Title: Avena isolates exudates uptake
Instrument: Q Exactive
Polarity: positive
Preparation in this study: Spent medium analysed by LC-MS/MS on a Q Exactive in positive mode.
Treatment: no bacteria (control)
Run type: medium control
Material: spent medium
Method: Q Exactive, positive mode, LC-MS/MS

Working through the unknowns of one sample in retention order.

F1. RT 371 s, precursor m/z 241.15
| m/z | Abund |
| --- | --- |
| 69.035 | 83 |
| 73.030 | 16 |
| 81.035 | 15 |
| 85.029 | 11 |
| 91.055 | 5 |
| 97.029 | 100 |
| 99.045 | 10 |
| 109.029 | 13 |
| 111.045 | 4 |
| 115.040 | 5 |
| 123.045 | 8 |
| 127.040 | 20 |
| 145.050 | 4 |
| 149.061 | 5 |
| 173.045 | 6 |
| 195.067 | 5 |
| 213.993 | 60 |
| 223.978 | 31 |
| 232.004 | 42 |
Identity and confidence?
Not annotated.

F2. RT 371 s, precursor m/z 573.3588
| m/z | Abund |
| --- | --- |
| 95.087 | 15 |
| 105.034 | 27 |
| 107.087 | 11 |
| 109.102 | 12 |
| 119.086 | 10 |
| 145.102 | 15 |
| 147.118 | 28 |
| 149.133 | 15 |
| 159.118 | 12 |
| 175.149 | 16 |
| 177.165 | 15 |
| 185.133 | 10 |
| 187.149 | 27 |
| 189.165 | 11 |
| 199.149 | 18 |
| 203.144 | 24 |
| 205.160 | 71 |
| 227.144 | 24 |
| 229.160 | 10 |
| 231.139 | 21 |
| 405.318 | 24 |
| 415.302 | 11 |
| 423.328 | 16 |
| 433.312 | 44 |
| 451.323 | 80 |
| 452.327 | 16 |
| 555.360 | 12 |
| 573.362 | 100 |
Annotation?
Low-mass fragments fit 159.118 C12H15+, 149.133 C11H17+, 147.118 C11H15+, 145.102 C11H13+, 119.086 C9H11+, 109.102 C8H13+, 107.087 C8H11+, 95.087 C7H11+.

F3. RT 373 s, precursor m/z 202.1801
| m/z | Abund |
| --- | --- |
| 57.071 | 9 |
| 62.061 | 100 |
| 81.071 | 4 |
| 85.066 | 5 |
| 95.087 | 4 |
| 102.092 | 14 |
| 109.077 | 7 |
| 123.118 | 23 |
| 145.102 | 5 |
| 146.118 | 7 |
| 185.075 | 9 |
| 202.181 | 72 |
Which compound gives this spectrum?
Low-mass fragments fit 102.092 C5H12NO+.

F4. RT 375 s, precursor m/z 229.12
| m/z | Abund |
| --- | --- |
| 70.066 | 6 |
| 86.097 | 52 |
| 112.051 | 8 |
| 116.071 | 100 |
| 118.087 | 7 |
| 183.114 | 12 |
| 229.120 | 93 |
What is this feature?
Low-mass fragments fit 118.087 C5H12NO2+, 116.071 C5H10NO2+, 86.097 C5H12N+, 70.066 C4H8N+. Possible markers: 86.097 (leucine or isoleucine immonium).

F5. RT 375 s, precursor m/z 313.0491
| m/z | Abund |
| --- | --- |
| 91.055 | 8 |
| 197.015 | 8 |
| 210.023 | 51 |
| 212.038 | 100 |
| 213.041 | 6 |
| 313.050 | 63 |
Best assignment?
Low-mass fragments fit 91.055 C7H7+.

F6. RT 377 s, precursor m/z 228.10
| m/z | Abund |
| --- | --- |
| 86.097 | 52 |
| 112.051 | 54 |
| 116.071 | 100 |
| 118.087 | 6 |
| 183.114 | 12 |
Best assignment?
Low-mass fragments fit 118.087 C5H12NO2+, 116.071 C5H10NO2+, 86.097 C5H12N+. Possible markers: 86.097 (leucine or isoleucine immonium).

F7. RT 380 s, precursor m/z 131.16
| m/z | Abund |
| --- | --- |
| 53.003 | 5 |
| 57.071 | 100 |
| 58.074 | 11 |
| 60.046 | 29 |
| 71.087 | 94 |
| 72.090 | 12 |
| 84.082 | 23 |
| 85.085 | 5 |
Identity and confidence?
Unknown.

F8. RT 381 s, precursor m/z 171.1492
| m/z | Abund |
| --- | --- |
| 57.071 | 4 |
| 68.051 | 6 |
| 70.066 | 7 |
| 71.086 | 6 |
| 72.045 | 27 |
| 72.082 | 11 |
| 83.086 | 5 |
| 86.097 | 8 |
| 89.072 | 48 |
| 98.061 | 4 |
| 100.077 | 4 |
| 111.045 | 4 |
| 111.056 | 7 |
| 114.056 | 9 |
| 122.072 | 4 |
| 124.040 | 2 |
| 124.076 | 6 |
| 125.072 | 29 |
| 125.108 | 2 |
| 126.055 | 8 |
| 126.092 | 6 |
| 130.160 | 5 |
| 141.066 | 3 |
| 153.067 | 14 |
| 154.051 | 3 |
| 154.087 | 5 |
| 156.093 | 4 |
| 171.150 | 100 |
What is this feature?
Low-mass fragments fit 126.092 C7H12NO+, 100.077 C5H10NO+, 98.061 C5H8NO+, 89.072 C3H9N2O+, 86.097 C5H12N+, 83.086 C6H11+, 72.082 C4H10N+, 72.045 C3H6NO+, 71.086 C5H11+, 70.066 C4H8N+, 68.051 C4H6N+, 57.071 C4H9+. Possible markers: 86.097 (leucine or isoleucine immonium).

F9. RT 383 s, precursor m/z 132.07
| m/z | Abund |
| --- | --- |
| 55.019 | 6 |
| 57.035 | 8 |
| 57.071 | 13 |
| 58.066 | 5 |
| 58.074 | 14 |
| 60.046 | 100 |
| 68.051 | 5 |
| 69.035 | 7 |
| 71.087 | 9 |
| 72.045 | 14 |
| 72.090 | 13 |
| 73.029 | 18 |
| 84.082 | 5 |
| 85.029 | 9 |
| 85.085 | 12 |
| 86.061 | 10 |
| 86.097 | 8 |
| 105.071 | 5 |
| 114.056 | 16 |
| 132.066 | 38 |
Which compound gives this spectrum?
Low-mass fragments fit 71.087 C5H11+.

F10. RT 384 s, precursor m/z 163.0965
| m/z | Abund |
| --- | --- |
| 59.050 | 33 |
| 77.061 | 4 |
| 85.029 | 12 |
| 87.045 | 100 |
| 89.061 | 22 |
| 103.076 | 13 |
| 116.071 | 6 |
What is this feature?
Low-mass fragments fit 116.071 C5H10NO2+, 103.076 C5H11O2+, 89.061 C4H9O2+, 87.045 C4H7O2+. Possible markers: 89.061 (polyethylene glycol unit).

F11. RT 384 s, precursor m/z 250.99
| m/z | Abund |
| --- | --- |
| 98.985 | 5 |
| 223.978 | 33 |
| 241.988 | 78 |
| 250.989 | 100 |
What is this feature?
Reads as inorganic or metal-containing ion.

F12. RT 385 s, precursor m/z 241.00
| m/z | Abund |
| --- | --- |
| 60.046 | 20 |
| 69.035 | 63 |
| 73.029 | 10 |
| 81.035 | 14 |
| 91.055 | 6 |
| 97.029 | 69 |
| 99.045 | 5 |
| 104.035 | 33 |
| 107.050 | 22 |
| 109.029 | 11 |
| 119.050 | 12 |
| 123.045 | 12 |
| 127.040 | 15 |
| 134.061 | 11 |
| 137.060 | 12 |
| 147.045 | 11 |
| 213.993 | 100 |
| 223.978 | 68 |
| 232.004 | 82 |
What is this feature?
Low-mass fragments fit 109.029 C6H5O2+, 97.029 C5H5O2+, 81.035 C5H5O+, 69.035 C4H5O+.

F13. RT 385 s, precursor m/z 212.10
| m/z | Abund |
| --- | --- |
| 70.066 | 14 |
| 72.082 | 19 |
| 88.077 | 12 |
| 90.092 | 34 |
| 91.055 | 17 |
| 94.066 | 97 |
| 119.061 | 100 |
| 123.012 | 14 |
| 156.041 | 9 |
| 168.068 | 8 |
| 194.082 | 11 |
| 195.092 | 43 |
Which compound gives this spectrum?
Low-mass fragments fit 90.092 C4H12NO+, 88.077 C4H10NO+, 72.082 C4H10N+, 70.066 C4H8N+.

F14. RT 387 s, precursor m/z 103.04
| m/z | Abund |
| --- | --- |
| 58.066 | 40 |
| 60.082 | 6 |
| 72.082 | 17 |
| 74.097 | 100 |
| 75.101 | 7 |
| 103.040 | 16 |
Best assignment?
No confident match or formula.

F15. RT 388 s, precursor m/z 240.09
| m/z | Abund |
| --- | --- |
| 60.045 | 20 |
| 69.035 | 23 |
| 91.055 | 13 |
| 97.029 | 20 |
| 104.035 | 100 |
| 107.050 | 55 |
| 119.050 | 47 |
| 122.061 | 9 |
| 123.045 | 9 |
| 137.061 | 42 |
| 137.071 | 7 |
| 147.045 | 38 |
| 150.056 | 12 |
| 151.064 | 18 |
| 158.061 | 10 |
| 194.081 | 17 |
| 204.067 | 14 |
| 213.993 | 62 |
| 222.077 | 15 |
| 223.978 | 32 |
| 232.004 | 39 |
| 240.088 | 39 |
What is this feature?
Low-mass fragments fit 122.061 C7H8NO+, 107.050 C7H7O+, 104.035 C3H6NO3+, 91.055 C7H7+, 69.035 C4H5O+, 60.045 C2H6NO+.

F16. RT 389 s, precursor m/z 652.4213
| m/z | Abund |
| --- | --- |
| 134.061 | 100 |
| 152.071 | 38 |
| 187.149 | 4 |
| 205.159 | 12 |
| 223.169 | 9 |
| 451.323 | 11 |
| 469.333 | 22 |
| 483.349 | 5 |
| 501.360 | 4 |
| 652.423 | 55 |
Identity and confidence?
No annotation.

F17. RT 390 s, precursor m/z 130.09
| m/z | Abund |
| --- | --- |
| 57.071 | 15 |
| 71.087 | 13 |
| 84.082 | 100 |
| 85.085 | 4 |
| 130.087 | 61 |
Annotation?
No confident match or formula.

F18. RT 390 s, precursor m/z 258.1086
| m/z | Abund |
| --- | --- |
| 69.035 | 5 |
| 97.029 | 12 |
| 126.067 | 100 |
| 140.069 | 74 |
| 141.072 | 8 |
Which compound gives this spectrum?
Low-mass fragments fit 126.067 C5H8N3O+, 97.029 C5H5O2+.

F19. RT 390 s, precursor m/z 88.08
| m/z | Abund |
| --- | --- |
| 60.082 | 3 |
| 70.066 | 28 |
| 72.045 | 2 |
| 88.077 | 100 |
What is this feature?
Unassigned.
